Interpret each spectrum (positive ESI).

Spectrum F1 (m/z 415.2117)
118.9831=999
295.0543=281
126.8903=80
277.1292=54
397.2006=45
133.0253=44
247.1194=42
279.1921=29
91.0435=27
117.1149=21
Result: Ion formula probably C24H31O6+. This scan alone may not settle the call. Much of the strong signal is not assigned to this ion. Elutes at 8.2 min.

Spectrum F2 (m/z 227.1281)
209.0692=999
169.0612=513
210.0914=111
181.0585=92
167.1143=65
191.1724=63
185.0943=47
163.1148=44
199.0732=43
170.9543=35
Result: Composition C12H19O4+; not identified further. This scan alone may not settle the call. Much of the strong signal is not assigned to this ion. Elutes at 4.0 min.

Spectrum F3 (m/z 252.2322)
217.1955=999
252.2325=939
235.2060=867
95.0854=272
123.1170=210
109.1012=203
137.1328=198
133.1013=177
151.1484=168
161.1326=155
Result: C16H30NO+; most likely C16H29NO as [M+H]+. No structure assigned. Class: Fatty Acyls. Confidence 0.85. Elutes at 11.3 min.
Fragment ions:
- 95.0854 C7H11+ loss of C9H19NO
- 109.1012 C8H13+ loss of C8H17NO
- 123.1170 C9H15+ loss of C7H15NO
- 133.1013 C10H13+ loss of C6H17NO
- 137.1328 C10H17+ loss of C6H13NO
- 151.1484 C11H19+ loss of C5H11NO
- 217.1955 C16H25+ loss of H2O + NH3
- 235.2060 C16H27O+ loss of NH3
- 252.2325 precursor

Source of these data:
Source: Homo sapiens
MS platform: LTQ Orbitrap Velos
Sample metadata: method: lipidomics, positive mode; material: Calu-3 2B4 cells; treatment: mock infection; time: 12 hours
Dataset: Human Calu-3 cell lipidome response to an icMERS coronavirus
